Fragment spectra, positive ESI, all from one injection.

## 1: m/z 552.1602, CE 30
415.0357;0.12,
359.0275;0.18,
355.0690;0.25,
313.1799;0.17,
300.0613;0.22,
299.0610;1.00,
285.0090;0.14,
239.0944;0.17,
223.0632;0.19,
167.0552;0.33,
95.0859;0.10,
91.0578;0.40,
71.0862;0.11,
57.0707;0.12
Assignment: Fragments with one fitting formula: 95.0859 C7H11+, 71.0862 C5H11+. The spectrum may be mixed. tR 1026 s.

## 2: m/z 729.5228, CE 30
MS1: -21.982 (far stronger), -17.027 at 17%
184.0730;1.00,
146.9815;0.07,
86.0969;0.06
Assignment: Best ion formula, uncertain: C38H76NNaO8P+. The selected precursor is its M+1 isotope peak. tR 1029 s.

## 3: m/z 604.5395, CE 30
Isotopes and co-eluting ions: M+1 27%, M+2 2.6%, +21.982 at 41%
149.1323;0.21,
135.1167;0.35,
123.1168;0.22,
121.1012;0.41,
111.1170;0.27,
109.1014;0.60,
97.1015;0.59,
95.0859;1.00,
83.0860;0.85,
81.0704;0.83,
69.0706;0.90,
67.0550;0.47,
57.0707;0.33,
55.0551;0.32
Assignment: Fragments with one fitting formula: 149.1323 C11H17+, 135.1167 C10H15+, 121.1012 C9H13+, 111.1170 C8H15+, 109.1014 C8H13+, 97.1015 C7H13+, 95.0859 C7H11+, 83.0860 C6H11+, 81.0704 C6H9+, 69.0706 C5H9+, 67.0550 C5H7+. tR 1027 s.

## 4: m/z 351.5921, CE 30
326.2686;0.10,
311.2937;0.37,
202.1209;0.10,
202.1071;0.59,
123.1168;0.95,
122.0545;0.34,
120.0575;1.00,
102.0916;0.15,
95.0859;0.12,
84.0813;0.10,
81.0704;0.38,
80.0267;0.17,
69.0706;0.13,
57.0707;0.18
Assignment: Fragments with one fitting formula: 102.0916 C5H12NO+, 95.0859 C7H11+, 84.0813 C5H10N+, 81.0704 C6H9+, 69.0706 C5H9+. tR 1030 s.

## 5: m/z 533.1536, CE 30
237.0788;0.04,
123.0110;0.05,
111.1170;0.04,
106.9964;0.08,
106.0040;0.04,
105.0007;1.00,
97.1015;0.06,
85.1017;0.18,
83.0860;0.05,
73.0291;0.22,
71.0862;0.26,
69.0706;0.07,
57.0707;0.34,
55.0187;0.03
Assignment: Fragments with one fitting formula: 97.1015 C7H13+, 85.1017 C6H13+, 73.0291 C3H5O2+, 71.0862 C5H11+, 69.0706 C5H9+. The spectrum may be mixed. tR 1026 s.

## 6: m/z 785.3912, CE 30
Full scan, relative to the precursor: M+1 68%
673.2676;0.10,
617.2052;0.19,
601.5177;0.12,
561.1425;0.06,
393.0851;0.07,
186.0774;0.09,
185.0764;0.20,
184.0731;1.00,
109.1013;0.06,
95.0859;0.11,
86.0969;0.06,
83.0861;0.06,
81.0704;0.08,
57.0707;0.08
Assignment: Fragments with one fitting formula: 109.1013 C8H13+, 95.0859 C7H11+, 86.0969 C5H12N+, 83.0861 C6H11+, 81.0704 C6H9+. tR 1029 s.

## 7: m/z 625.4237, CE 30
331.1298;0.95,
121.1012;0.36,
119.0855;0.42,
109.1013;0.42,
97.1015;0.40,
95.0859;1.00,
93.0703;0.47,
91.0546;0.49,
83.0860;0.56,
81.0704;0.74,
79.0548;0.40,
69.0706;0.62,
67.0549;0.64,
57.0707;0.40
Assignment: Fragments with one fitting formula: 121.1012 C9H13+, 119.0855 C9H11+, 109.1013 C8H13+, 97.1015 C7H13+, 95.0859 C7H11+, 93.0703 C7H9+, 91.0546 C7H7+, 83.0860 C6H11+, 81.0704 C6H9+, 79.0548 C6H7+, 69.0706 C5H9+, 67.0549 C5H7+. Commonly read as 91.0546 (benzyl or tropylium), though other structures fit. The spectrum may be mixed. tR 1029 s.

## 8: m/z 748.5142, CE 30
563.5023;0.03,
353.1869;0.05,
313.2731;0.03,
185.0764;0.06,
184.0731;1.00 = C5H15NO4P+,
104.1072;0.05 = C5H14NO+,
95.0859;0.05 = C7H11+,
86.0969;0.06 = C5H12N+,
83.0861;0.04 = C6H11+,
81.0704;0.04,
71.0862;0.03,
57.0707;0.03
Assignment: Best ion formula, uncertain: C39H75NO10P+. tR 1030 s.

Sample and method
Organism: Cricetulus griseus
Mass spectrometer: Thermo Q Exactive Orbitrap
Sample metadata: extract: acidified chloroform/methanol (1:2); material: Golgi membrane from CHO cells; Golgi membrane sample; chromatography: Reversed phase; ACQUITY BEH C8 column (2.1 × 100 mm, 1.7 µm)
Project: Analysis of short chain phosphatidylcholine (PC) on the Golgi membrane
